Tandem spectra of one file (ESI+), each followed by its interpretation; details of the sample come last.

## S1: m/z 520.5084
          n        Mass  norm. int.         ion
          1     67.0550           6     C5H7+
          2     69.0707           8     C5H9+
          3     81.0706           6     C6H9+
          4     83.0861           6    C6H11+
          5     95.0861           6    C7H11+
          6    177.0546           5
          7    264.2686          16
          8    280.2636          12 C18H34NO+
          9    502.4982           9
         10    520.5087         100 C34H66NO2+ (precursor)
Composition C34H66NO2+; not identified further. (p = 0.99). tR 20.6 min.

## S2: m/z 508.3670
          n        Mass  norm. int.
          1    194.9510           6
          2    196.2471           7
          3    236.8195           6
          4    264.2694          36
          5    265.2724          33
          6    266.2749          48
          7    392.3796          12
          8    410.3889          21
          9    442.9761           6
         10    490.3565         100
Ion formula probably C26H53NO6P+. What was isolated is the M+2 isotope of that ion. tR 20.9 min.

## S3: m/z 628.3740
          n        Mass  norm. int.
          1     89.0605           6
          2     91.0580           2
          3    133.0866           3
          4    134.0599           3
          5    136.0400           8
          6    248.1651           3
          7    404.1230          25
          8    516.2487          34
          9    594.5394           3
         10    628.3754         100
Ion formula probably C38H50N3O5+. This scan alone may not settle the call. tR 21.3 min.

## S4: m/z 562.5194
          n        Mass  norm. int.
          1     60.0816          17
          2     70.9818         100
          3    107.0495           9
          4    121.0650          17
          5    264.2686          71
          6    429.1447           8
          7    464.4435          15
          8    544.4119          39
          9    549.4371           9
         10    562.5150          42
Ion formula probably C36H68NO3+. tR 20.7 min.

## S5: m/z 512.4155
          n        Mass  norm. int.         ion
          1     71.0259          37
          2     71.0303          39
          3     89.0601          57   C4H9O2+
          4    115.1458           5
          5    133.0861          33  C6H13O3+
          6    182.9678           6
          7    186.0348           6
          8    327.2025          12 C14H31O8+
          9    495.3915           9 C26H55O8+
         10    512.4165         100 C26H58NO8+ (precursor)
Ion formula probably C26H58NO8+. (p = 0.63). tR 21.1 min.
Structure candidates for C26H54O8 [M+NH4]+, most likely first: Dodecylheptaglycol, CCCCCCCCCCCCOCCOCCOCCOCCOCCOCCOCCO: 0.34; none of these: 0.66

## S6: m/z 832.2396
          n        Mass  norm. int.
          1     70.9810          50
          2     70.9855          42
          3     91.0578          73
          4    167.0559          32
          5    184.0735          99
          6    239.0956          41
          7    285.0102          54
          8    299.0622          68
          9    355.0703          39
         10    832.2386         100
Likely siloxane background ion. (p = 0.95). tR 20.8 min.

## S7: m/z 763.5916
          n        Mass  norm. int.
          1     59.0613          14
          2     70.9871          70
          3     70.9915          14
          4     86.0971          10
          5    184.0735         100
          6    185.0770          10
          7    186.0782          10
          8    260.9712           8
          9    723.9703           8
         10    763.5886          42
Low-mass fragments fit 86.0971 C5H12N+, 59.0613 C2H7N2+. tR 20.7 min.

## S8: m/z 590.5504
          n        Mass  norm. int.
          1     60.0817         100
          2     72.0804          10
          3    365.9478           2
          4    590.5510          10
Candidate ion formulas, none certain: C38H72NO3+ (score 0.56, explains 54%). The first would be C38H71NO3 as [M+H]+. If C38H72NO3+: peaks explained: 72.0804 C4H10N+, 60.0817 C3H10N+. tR 21.0 min.

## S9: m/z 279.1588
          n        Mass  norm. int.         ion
          1     57.0708          15     C4H9+
          2     71.1953          11
          3    149.0234         100   C8H5O3+
Likely formula C16H22O4 ([M+H]+, ion C16H23O4+). Likely class: Benzene and substituted derivatives. (p = 1.00). tR 20.9 min.
Structure candidates for C16H22O4 [M+H]+, most likely first: Dibutyl phthalate, CCCCOC(=O)c1ccccc1C(=O)OCCCC: 0.30; Diisobutyl phthalate, CC(C)COC(=O)c1ccccc1C(=O)OCC(C)C: 0.12; none of these: 0.58

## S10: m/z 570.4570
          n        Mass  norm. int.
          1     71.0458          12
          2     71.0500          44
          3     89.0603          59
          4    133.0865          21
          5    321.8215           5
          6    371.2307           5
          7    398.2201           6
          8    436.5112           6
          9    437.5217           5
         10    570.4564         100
Low-mass fragments fit 133.0865 C6H13O3+, 89.0603 C4H9O2+, 71.0500 C4H7O+. Commonly read as 133.0865 (polyethylene glycol unit), 89.0603 (polyethylene glycol unit), though other structures fit. tR 21.4 min.

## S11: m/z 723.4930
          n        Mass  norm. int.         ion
          1     67.0551           7     C5H7+
          2     69.0707          11     C5H9+
          3     81.0705           9     C6H9+
          4     83.0862          10    C6H11+
          5     95.0860          11    C7H11+
          6     97.1016           7    C7H13+
          7    109.1015           6    C8H13+
          8    120.9663          22
          9    121.1015           8    C9H13+
         10    723.4938         100 C39H73NaO8P+ (precursor)
Ion formula probably C39H73NaO8P+. Likely class: Glycerophospholipids. (p = 0.81). tR 21.1 min.

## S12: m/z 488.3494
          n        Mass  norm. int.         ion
          1     90.1098           5
          2     95.8982           5
          3    150.1013           6
          4    217.9967           6
          5    264.2687         100  C18H34N+
          6    371.8360           7
          7    488.3495          68 C26H51NO5P+ (precursor)
A weak lead: CerP 26:1;O2, C26H52NO6P, [M+H-H2O]+. (p = 0.57). tR 20.7 min.

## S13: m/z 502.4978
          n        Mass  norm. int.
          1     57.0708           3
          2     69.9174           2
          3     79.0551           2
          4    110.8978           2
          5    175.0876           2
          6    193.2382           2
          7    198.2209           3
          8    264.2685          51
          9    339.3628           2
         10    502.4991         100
Ion formula probably C34H64NO+. tR 21.2 min.

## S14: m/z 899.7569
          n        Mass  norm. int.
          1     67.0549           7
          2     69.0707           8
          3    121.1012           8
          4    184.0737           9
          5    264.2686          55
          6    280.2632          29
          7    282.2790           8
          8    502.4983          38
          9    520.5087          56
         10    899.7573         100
Low-mass fragments fit 121.1012 C9H13+, 69.0707 C5H9+, 67.0549 C5H7+. tR 20.9 min.

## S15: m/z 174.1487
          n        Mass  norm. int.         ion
          1     70.9822         100
          2     72.0817          26   C4H10N+
          3     98.0966          10   C6H12N+
          4    114.0917          76  C6H12NO+
          5    139.0762          12
          6    156.1391           7  C9H18NO+
          7    174.1490           8 C9H20NO2+ (precursor)
Likely formula C9H19NO2 ([M+H]+, ion C9H20NO2+). (p = 0.90). tR 21.1 min.

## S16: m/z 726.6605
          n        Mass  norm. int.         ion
          1     60.0817         100   C3H10N+
          2     86.0973           2
          3    184.0738           5
          4    726.6602          13 C44H88NO6+ (precursor)
Ion formula probably C44H88NO6+. (p = 0.85). tR 21.1 min.

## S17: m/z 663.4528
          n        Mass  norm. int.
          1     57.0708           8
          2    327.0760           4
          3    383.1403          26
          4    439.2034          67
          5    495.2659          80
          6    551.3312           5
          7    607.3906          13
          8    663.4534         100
Composition C42H64O4P+; not identified further. tR 20.7 min.

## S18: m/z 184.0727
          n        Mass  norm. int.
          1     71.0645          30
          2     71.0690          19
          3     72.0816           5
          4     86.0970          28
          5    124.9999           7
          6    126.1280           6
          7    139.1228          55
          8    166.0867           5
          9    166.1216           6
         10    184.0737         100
Composition C5H15NO4P+; not identified further. This scan alone may not settle the call. tR 20.6 min.

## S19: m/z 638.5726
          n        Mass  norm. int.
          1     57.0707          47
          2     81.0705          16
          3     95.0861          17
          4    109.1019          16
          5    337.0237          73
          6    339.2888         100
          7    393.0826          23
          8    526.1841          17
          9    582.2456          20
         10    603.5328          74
Ion formula probably C39H76NO5+. This scan alone may not settle the call. tR 21.1 min.

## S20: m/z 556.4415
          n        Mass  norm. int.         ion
          1     89.0604          49   C4H9O2+
          2    133.0867          14  C6H13O3+
          3    371.2288          30 C16H35O9+
          4    556.4420         100 C28H62NO9+ (precursor)
Tentatively Octaethylene glycol monododecyl ether, CCCCCCCCCCCCOCCOCCOCCOCCOCCOCCOCCOCCO or a related isomer (C28H58O9, [M+NH4]+). Likely class: Organooxygen compounds. (p = 0.52). tR 21.4 min.
Structure candidates for C28H58O9 [M+NH4]+, most likely first: Octaethylene glycol monododecyl ether, CCCCCCCCCCCCOCCOCCOCCOCCOCCOCCOCCOCCO: 0.41; none of these: 0.59

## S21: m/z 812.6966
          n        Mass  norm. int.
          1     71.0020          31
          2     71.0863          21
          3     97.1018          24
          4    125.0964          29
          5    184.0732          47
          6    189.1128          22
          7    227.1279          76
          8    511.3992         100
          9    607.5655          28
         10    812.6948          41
Low-mass fragments fit 125.0964 C8H13O+, 97.1018 C7H13+, 71.0863 C5H11+. tR 20.8 min.

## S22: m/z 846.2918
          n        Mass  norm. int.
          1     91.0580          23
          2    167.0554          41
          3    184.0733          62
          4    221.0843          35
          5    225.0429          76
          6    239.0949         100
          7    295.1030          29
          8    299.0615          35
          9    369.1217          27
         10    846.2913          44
Likely siloxane background ion. (p = 0.95). tR 20.8 min.

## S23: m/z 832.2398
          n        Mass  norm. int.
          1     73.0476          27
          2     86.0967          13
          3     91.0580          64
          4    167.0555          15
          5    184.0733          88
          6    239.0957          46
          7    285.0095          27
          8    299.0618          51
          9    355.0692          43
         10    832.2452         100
Likely siloxane background ion. (p = 0.95). tR 21.1 min.

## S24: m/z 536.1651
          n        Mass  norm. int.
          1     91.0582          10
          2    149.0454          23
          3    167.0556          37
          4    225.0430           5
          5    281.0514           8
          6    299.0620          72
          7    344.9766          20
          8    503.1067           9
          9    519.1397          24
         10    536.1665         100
Mass differences fit NH3 to 519.1397. Low-mass fragments fit 149.0454 C5H9O5+. tR 21.2 min.

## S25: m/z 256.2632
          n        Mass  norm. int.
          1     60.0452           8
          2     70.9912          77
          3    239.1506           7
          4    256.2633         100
Ion formula probably C16H34NO+. tR 20.9 min.

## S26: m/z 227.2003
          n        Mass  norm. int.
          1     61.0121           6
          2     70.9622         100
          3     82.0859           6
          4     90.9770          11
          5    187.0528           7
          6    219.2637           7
Ion formula probably C14H27O2+. Much of the strong signal is not assigned to this ion. tR 21.4 min.

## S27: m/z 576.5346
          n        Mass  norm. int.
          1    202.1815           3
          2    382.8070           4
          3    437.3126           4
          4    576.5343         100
Composition C37H70NO3+; not identified further. This scan alone may not settle the call. tR 20.8 min.

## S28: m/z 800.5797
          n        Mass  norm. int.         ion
          1     86.0970          13   C5H12N+
          2    125.0001           4
          3    184.0733         100
          4    800.5771          31 C44H83NO9P+ (precursor)
Ion formula probably C44H83NO9P+. Likely class: Glycerophospholipids. (p = 0.88). tR 21.1 min.

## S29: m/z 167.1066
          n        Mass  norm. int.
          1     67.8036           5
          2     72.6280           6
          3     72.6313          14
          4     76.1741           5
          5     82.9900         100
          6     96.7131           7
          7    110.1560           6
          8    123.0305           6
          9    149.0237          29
Ion formula probably C10H15O2+. Much of the strong signal is not assigned to this ion. tR 21.0 min.

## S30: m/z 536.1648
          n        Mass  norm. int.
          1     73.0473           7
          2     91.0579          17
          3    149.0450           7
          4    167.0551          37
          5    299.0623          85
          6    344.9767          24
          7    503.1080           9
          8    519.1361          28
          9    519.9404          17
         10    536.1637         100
Likely siloxane background ion. (p = 0.95). tR 20.6 min.

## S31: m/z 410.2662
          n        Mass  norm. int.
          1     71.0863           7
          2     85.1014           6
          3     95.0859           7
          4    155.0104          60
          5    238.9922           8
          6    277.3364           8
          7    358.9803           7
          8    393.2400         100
Ion formula probably C19H41NO6P+. tR 20.7 min.

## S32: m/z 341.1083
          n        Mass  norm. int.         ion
          1     73.0476          52
          2     81.9926           6    C3NO2+
          3     91.0579         100   C4H11S+
          4    130.8488           6
          5    285.9262           8
Ion formula probably C16H22ClN2O2S+. (p = 0.52). tR 21.3 min.

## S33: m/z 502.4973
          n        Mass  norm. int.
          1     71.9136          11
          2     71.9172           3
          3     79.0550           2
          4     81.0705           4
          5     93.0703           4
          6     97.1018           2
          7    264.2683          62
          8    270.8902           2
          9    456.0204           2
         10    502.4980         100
Ion formula probably C34H64NO+. Another ion of the same compound would help confirm this. tR 20.6 min.

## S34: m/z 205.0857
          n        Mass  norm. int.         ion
          1     57.0708          11 C4H9+ (piece *CCCC)
          2     70.9799          57
          3     70.9844          28
          4     87.0447          85   C4H7O2+
          5    149.0232         100 C8H5O3+ (piece *C(=O)c1ccccc1C(=O)O)
          6    182.8597           5
[M+H-H2O]+ of C12H14O4, probably Monobutyl phthalate, CCCCOC(=O)c1ccccc1C(=O)O. (p = 0.77). tR 21.1 min.
Structure candidates for C12H14O4 [M+H-H2O]+, most likely first: Monobutyl phthalate, CCCCOC(=O)c1ccccc1C(=O)O: 0.77; none of these: 0.23

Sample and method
Mass spectrometer: Q Exactive
Run type: standard
Method: reverse phase LC, Q Exactive, positive mode
Material: lipid standard mix
Dataset: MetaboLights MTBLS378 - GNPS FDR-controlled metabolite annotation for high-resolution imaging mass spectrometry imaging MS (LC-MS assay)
